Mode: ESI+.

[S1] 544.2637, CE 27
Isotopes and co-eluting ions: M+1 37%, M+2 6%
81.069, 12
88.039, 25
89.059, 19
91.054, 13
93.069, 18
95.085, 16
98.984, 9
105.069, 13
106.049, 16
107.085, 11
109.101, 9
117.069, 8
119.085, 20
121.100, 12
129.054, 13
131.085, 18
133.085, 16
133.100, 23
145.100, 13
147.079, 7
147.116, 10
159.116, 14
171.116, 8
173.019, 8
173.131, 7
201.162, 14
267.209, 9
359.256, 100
By mass alone: 159.116 C12H15+, 133.100 C10H13+, 131.085 C10H11+, 121.100 C9H13+, 119.085 C9H11+, 109.101 C8H13+, 107.085 C8H11+, 106.049 C3H8NO3+, 105.069 C8H9+, 95.085 C7H11+, 93.069 C7H9+, 91.054 C7H7+, 89.059 C4H9O2+, 88.039 C3H6NO2+, 81.069 C6H9+. Commonly read as 89.059 (polyethylene glycol unit), though other structures fit. Ranked ion formulas (unconfirmed): C26H43NO9P+ (score 0.09, explains 100%). tR 1.4 min.

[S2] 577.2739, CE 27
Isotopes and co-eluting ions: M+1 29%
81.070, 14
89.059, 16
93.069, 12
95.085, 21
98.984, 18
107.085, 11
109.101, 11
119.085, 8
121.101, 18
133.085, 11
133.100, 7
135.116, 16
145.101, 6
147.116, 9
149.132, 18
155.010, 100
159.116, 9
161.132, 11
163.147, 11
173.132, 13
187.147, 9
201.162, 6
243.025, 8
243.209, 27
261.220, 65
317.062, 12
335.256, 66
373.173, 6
Ion formula probably C27H46O11P+. Estimated probability 0.78. tR 1.4 min.
Peaks: 373.173 = C18H30O6P+; 335.256 = C21H35O3+; 261.220 = C18H29O+; 243.209 = C18H27+; 243.025 = C6H12O8P+; 201.162 = C15H21+; 187.147 = C14H19+; 173.132 = C13H17+; 163.147 = C12H19+; 161.132 = C12H17+; 159.116 = C12H15+; 155.010 = C3H8O5P+; 149.132 = C11H17+; 147.116 = C11H15+; 145.101 = C11H13+; 135.116 = C10H15+; 133.100 = C10H13+; 133.085 = C6H13O3+; 121.101 = C9H13+; 119.085 = C9H11+; 109.101 = C8H13+; 107.085 = C8H11+; 98.984 = H4O4P+; 95.085 = C7H11+; 93.069 = C7H9+; 89.059 = C4H9O2+; 81.070 = C6H9+

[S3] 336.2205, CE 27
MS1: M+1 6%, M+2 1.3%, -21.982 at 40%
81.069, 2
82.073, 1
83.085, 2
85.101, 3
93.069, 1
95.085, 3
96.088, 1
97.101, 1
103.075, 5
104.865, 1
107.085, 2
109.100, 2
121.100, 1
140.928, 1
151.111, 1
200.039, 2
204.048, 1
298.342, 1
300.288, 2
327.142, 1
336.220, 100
Ion C18H32NaO4+, likely [M+Na]+ of C18H32O4; structure open. The selected precursor is its M+1 isotope peak. Estimated probability 0.81. tR 1.5 min.

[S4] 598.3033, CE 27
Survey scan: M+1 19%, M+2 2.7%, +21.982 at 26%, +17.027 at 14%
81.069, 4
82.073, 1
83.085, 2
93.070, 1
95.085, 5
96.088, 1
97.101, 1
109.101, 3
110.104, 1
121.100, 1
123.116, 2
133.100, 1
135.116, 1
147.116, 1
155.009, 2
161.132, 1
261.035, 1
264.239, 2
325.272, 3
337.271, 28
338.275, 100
Composition C27H50O12P+; not identified further. The selected precursor is its M+1 isotope peak. tR 1.6 min.

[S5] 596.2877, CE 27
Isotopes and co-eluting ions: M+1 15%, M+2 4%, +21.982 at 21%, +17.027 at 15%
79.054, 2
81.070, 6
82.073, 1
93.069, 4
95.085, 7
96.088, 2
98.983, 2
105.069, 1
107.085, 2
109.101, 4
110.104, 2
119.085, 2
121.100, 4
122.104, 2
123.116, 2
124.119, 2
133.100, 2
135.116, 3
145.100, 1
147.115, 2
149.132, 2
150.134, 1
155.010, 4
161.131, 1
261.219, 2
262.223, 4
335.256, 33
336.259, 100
By mass alone: 95.085 C7H11+, 81.070 C6H9+. tR 1.3 min.

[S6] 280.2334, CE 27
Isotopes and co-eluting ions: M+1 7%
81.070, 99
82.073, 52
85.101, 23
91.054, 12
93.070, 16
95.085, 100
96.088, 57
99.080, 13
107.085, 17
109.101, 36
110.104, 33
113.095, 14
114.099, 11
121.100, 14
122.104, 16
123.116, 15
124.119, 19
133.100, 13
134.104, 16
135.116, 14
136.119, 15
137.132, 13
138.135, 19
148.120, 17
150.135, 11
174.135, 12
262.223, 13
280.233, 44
Ion formula probably C18H31O2+. The selected precursor is its M+1 isotope peak. Estimated probability 0.88. tR 1.4 min.

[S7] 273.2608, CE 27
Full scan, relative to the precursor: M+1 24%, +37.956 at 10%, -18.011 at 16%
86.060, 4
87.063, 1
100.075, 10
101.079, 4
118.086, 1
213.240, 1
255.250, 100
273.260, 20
Composition C16H34NO2+; not identified further. The selected precursor is its M+1 isotope peak. tR 1.3 min.

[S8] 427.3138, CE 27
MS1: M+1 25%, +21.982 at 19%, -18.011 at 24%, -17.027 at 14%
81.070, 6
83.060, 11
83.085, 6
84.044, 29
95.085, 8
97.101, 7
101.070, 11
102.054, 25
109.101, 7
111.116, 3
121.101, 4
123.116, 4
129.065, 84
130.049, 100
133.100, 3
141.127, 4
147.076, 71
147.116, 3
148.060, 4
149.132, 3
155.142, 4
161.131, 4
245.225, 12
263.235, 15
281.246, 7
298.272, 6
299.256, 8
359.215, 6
By mass alone: 130.049 C5H8NO3+, 109.101 C8H13+, 102.054 C4H8NO2+, 101.070 C4H9N2O+, 97.101 C7H13+, 95.085 C7H11+, 84.044 C4H6NO+, 83.085 C6H11+, 83.060 C4H7N2+, 81.070 C6H9+. Commonly read as 84.044 (glutamate or glutamine fragment), though other structures fit. tR 1.6 min.

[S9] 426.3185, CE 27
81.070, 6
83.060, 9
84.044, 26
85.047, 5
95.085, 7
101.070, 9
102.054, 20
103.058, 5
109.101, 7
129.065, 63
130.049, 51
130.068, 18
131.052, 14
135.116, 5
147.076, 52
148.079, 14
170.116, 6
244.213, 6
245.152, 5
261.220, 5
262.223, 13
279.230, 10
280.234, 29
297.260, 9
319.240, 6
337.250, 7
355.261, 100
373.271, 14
Composition C24H44NO5+; not identified further. Class: Steroids and steroid derivatives. A better scan would help confirm this. Estimated probability 0.95. The spectrum may be mixed. tR 1.3 min.
Peaks: 373.271 = C24H37O3+ loss of 2 H2O + NH3; 355.261 = C24H35O2+ loss of H9NO3; 337.250 = C24H33O+ loss of H11NO4; 279.230 = C18H31O2+; 261.220 = C18H29O+; 170.116 = C9H16NO2+; 135.116 = C10H15+; 109.101 = C8H13+; 95.085 = C7H11+; 81.070 = C6H9+

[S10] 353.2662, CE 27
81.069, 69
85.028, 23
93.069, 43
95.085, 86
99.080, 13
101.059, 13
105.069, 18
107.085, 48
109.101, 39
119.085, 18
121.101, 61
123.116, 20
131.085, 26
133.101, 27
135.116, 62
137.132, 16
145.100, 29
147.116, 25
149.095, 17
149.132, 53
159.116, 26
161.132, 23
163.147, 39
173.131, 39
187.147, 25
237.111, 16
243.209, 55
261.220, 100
A weak lead: MG 18:3, C21H36O4, [M+H]+. Estimated probability 0.56. The spectrum may be mixed. tR 1.5 min.
Peaks: 261.220 = C18H29O+ loss of C3H8O3; 243.209 = C18H27+; 187.147 = C14H19+; 173.131 = C13H17+; 163.147 = C12H19+; 161.132 = C12H17+; 159.116 = C12H15+; 149.132 = C11H17+; 149.095 = C10H13O+; 147.116 = C11H15+; 145.100 = C11H13+; 137.132 = C10H17+; 135.116 = C10H15+; 133.101 = C10H13+; 131.085 = C10H11+; 123.116 = C9H15+; 121.101 = C9H13+; 119.085 = C9H11+; 109.101 = C8H13+; 107.085 = C8H11+; 105.069 = C8H9+; 101.059 = C5H9O2+; 99.080 = C6H11O+; 95.085 = C7H11+; 93.069 = C7H9+; 85.028 = C4H5O2+; 81.069 = C6H9+

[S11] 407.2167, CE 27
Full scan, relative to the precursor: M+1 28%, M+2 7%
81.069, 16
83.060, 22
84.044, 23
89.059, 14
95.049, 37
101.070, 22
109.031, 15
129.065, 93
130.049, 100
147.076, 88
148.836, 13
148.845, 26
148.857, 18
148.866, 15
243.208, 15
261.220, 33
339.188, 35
By mass alone: 130.049 C5H8NO3+, 101.070 C4H9N2O+, 89.059 C4H9O2+, 84.044 C4H6NO+. Commonly read as 84.044 (glutamate or glutamine fragment), though other structures fit. Ranked ion formulas (unconfirmed): C21H31N2O6+ (score 0.23, explains 78%). tR 1.6 min.

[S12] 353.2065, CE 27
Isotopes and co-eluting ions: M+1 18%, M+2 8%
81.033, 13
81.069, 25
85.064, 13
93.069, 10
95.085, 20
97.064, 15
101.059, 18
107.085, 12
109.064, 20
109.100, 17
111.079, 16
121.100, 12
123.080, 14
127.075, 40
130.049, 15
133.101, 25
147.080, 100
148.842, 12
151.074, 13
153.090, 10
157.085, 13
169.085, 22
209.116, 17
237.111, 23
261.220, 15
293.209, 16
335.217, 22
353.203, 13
By mass alone: 133.101 C10H13+, 93.069 C7H9+, 81.069 C6H9+. Ranked ion formulas (unconfirmed): C18H29N2O5+ (score 0.31, explains 91%). tR 1.3 min.

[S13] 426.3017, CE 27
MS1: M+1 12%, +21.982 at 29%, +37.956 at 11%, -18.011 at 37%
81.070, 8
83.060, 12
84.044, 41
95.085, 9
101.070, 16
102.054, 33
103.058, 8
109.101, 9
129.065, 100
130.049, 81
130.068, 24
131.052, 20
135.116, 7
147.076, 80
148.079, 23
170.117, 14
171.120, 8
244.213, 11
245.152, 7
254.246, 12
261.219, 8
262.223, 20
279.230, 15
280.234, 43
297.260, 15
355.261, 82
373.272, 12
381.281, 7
Ion formula probably C23H41N2O5+. The selected precursor is its M+1 isotope peak. Estimated probability 0.71. tR 1.4 min.

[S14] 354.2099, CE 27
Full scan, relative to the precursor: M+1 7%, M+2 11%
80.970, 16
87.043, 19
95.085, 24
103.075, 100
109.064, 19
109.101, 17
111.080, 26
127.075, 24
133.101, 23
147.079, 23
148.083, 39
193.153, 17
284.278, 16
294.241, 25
By mass alone: 133.101 C10H13+, 109.101 C8H13+, 87.043 C4H7O2+. tR 1.4 min.

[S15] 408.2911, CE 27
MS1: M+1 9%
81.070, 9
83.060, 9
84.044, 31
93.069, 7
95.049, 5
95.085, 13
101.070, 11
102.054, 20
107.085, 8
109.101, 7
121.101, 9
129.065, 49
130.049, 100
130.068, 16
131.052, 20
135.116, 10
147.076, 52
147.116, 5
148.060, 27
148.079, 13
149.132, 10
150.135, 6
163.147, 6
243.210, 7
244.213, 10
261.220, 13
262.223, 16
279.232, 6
A weak lead: FA 18:3 amide of glutamine, C23H38N2O4, [M+H]+. The selected precursor is its M+1 isotope peak. Estimated probability 0.50. tR 1.3 min.

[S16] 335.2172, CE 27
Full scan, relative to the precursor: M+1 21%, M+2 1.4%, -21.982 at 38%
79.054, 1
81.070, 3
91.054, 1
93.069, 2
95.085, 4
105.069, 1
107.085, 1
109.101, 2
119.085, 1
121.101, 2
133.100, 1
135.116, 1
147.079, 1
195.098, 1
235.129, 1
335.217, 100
Ion C18H32NaO4+, likely [M+Na]+ of C18H32O4; structure open. Estimated probability 0.88. tR 1.4 min.
Peaks: 335.217 = precursor; 235.129 = C12H20NaO3+; 195.098 = C9H16NaO3+; 147.079 = C10H11O+; 135.116 = C10H15+; 133.100 = C10H13+; 121.101 = C9H13+; 119.085 = C9H11+; 109.101 = C8H13+; 107.085 = C8H11+; 105.069 = C8H9+; 95.085 = C7H11+; 93.069 = C7H9+; 91.054 = C7H7+; 81.070 = C6H9+; 79.054 = C6H7+

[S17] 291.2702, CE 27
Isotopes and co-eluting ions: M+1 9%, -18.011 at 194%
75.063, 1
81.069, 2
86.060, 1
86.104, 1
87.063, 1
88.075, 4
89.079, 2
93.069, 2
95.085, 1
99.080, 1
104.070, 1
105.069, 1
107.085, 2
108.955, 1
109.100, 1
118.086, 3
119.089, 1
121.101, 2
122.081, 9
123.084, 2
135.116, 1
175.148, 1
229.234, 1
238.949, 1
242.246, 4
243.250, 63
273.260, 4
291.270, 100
Ion formula probably C16H36NO3+. The selected precursor is its M+1 isotope peak. tR 1.3 min.

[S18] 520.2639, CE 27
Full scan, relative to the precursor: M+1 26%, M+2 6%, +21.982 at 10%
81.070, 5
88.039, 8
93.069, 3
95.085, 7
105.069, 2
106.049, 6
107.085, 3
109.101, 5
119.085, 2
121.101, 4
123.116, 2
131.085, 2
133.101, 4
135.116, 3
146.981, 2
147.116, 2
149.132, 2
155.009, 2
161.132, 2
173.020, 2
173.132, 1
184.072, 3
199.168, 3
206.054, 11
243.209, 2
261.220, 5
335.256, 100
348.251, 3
Ion formula probably C24H43NO9P+. A better scan would help confirm this. Estimated probability 0.87. tR 1.4 min.
Peaks: 335.256 = C21H35O3+; 261.220 = C18H29O+; 109.101 = C8H13+; 106.049 = C3H8NO3+; 95.085 = C7H11+; 88.039 = C3H6NO2+; 81.070 = C6H9+

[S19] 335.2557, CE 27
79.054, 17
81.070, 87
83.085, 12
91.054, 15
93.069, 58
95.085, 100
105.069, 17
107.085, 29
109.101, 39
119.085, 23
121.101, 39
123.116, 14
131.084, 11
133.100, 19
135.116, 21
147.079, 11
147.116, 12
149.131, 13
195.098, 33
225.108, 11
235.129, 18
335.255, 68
A weak lead: MG 18:3, C21H36O4, [M+H-H2O]+. Estimated probability 0.67. The spectrum may be mixed. tR 1.4 min.
Peaks: 335.255 = precursor; 149.131 = C11H17+; 147.116 = C11H15+; 147.079 = C10H11O+; 135.116 = C10H15+; 133.100 = C10H13+; 131.084 = C10H11+; 123.116 = C9H15+; 121.101 = C9H13+; 119.085 = C9H11+; 109.101 = C8H13+; 107.085 = C8H11+; 105.069 = C8H9+; 95.085 = C7H11+; 93.069 = C7H9+; 91.054 = C7H7+; 83.085 = C6H11+; 81.070 = C6H9+; 79.054 = C6H7+

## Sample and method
Organism or sample type: Helicoverpa armigera
Acquired on: Thermo Fusion Tribrid Orbitrap
Study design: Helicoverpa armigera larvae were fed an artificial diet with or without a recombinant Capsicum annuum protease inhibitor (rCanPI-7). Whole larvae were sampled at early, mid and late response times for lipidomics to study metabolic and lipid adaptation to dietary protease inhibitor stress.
Sample metadata: material: whole larvae; treatment: artificial diet with rCanPI-7 protease inhibitor; time: mid response (12-24 h); method: positive mode; medium: artificial diet
Data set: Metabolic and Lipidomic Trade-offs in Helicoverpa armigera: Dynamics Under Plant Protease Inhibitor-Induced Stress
